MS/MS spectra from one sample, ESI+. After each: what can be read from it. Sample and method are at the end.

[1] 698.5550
105.0677 ... 106, 122.0955 ... 80 = C8H12N+, 135.1143 ... 82, 193.1159 ... 85, 207.1367 ... 76 = C13H19O2+, 227.1803 ... 70, 233.2249 ... 116 = C17H29+, 250.2515 ... 147 = C17H32N+, 262.2511 ... 999 = C18H32N+, 263.2573 ... 112, 275.1287 ... 79, 280.2667 ... 80, 290.7210 ... 70, 309.2758 ... 123, 319.1858 ... 72, 320.1494 ... 147 = C17H22NO5+, 389.2467 ... 78, 415.2072 ... 120, 417.2266 ... 112, 541.4454 ... 89 = C32H61O6+ (C8H15NO2 lost), 695.5396 ... 401, 696.5421 ... 118
Assignment: Ion C40H76NO8+, likely [M+H]+ of C40H75NO8; structure open. Likely class: Sphingolipids. It comes off at 10.4 min.

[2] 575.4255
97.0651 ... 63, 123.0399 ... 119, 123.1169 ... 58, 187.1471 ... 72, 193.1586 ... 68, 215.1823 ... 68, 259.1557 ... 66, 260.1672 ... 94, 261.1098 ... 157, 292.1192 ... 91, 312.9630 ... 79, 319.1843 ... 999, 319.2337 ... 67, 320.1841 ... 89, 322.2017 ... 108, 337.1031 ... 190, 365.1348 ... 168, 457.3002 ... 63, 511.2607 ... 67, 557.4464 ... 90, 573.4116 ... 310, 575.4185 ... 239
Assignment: Tentative composition C35H59O6+. This scan alone may not settle the call. Much of the strong signal is not assigned to this ion. It comes off at 10.4 min.

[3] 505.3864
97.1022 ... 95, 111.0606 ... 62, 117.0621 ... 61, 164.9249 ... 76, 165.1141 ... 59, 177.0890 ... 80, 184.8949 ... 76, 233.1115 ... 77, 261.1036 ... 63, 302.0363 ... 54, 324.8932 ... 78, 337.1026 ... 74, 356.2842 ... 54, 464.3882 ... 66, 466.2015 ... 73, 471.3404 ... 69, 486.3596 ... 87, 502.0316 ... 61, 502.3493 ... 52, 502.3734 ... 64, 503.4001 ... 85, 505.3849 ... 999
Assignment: Tentative composition C31H53O5+. This scan alone may not settle the call. It comes off at 10.4 min.

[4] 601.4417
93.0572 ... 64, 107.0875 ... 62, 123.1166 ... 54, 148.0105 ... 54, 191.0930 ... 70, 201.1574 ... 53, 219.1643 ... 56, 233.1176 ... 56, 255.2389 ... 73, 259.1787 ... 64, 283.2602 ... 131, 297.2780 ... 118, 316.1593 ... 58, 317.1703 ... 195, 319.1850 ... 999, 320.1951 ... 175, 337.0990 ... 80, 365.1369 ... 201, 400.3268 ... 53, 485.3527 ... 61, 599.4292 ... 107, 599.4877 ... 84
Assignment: Tentative composition C37H61O6+. This scan alone may not settle the call. Much of the strong signal is not assigned to this ion. It comes off at 10.4 min.

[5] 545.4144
107.0854 ... 41 = C8H11+, 122.1063 ... 42, 135.1182 ... 38, 137.0959 ... 45 = C9H13O+, 142.0754 ... 40, 147.0145 ... 43, 177.0538 ... 42 = C10H9O3+, 177.0904 ... 58 = C11H13O2+, 233.1140 ... 38, 236.1325 ... 39, 261.1451 ... 999 = C14H22NaO3+, 262.1499 ... 200, 263.1694 ... 52, 283.2617 ... 44 = C18H35O2+, 284.2538 ... 46, 291.1927 ... 64 = C16H28NaO3+, 292.2239 ... 50, 321.2351 ... 37, 337.1013 ... 64, 364.1758 ... 42, 543.3898 ... 65, 545.4142 ... 301 = C32H58NaO5+ (precursor)
Assignment: Ion C32H58NaO5+, likely [M+Na]+ of C32H58O5; structure open. This scan alone may not settle the call. It comes off at 10.5 min.

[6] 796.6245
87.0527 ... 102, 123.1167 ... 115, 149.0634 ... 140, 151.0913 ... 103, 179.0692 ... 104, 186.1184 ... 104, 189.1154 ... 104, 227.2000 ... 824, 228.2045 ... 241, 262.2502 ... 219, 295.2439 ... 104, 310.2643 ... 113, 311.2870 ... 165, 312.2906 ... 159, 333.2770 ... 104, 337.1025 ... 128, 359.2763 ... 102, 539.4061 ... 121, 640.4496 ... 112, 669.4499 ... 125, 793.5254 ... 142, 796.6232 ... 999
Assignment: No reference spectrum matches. Formula: undetermined. Small ions: 123.1167 C9H15+. It comes off at 10.5 min.

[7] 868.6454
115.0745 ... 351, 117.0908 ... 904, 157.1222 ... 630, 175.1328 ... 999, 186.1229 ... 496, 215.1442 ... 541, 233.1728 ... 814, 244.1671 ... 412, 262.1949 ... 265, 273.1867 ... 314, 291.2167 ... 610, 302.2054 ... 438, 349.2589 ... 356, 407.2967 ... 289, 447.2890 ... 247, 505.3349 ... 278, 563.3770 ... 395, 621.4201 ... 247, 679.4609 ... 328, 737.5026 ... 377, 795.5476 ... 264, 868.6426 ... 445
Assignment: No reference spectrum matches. Formula: undetermined. Small ions: 157.1222 C9H17O2+, 117.0908 C6H13O2+. It comes off at 10.5 min.

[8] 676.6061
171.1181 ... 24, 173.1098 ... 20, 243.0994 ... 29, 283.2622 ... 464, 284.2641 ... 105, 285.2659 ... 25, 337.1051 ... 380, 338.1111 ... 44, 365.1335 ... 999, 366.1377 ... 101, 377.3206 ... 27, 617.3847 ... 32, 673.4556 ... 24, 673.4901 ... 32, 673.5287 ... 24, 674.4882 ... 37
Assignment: Tentative composition C39H82NO7+. It comes off at 10.6 min.

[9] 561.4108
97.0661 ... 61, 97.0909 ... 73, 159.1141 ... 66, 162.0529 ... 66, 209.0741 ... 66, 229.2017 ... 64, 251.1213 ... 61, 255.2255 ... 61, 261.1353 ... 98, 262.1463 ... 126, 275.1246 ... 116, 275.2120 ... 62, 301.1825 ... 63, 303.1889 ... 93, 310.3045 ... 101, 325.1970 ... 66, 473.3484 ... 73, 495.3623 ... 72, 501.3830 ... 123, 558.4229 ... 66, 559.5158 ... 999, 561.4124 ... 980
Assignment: Tentative composition C34H57O6+. This scan alone may not settle the call. Much of the strong signal is not assigned to this ion. It comes off at 10.6 min.

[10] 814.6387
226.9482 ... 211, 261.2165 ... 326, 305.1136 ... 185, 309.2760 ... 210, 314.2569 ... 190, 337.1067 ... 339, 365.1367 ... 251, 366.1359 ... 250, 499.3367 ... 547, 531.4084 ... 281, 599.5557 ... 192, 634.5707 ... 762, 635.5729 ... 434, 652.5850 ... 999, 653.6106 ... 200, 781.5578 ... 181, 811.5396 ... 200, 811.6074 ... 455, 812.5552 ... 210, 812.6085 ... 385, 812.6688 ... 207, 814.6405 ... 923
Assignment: Tentative composition C46H88NO10+. It comes off at 10.6 min.

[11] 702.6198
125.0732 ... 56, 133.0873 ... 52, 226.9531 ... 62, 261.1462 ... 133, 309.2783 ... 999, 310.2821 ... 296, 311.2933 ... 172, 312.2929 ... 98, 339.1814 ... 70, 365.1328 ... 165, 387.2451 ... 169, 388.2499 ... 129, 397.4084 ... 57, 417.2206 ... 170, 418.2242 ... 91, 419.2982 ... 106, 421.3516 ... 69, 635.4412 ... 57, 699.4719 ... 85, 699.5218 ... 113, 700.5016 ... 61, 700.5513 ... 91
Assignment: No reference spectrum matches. Ranked ion formulas (unconfirmed): C41H84NO7+ 0.10. It comes off at 10.7 min.

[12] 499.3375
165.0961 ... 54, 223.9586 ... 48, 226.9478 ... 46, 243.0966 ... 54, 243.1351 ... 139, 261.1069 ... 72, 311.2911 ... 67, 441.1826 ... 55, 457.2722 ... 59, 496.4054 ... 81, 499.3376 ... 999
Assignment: Tentative composition C29H48NaO5+. This ion alone may not settle the call. It comes off at 10.7 min.

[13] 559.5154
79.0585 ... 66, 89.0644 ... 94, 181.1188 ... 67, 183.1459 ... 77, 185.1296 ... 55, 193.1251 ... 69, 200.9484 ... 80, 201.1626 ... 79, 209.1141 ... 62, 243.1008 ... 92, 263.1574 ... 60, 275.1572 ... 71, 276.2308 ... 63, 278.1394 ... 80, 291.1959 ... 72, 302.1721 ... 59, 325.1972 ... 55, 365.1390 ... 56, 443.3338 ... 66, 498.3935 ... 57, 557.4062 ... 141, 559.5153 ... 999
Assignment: The ion is C34H68N2NaO2+. This ion alone may not settle the call. It comes off at 10.7 min.

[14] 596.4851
125.0999 ... 148, 126.0998 ... 85, 139.0788 ... 194, 139.1104 ... 112 = C9H15O+, 141.0938 ... 112, 151.1124 ... 166, 152.1139 ... 92, 153.0902 ... 288 = C9H13O2+, 157.1066 ... 116, 167.1053 ... 390 = C10H15O2+, 170.0917 ... 126, 183.0981 ... 435, 195.1011 ... 999 = C11H15O3+, 196.1100 ... 87, 213.1106 ... 238 = C11H17O4+, 226.9489 ... 87, 259.1635 ... 209, 264.2623 ... 99, 277.1768 ... 218, 295.1913 ... 166 = C20H25NO+•, 315.1531 ... 114, 594.4822 ... 86
Assignment: Ion C35H66NO6+, likely [M+NH4]+ of C35H62O6; structure open. This scan alone may not settle the call. It comes off at 10.8 min.

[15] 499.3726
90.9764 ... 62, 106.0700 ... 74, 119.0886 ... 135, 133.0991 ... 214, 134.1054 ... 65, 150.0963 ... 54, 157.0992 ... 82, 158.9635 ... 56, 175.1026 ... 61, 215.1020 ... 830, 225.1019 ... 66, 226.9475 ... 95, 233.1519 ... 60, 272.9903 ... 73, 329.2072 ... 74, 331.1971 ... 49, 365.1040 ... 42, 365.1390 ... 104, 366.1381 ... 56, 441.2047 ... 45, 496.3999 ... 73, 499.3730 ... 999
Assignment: Tentative composition C30H52NaO4+. This scan alone may not settle the call. It comes off at 10.8 min.

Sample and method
Species: Homo sapiens
Mass spectrometer: maXis
Study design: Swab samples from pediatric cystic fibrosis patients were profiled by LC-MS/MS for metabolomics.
Method: maXis LC-MS/MS
Clinical group: pediatric cystic fibrosis
Data set: Pediatric CF samples
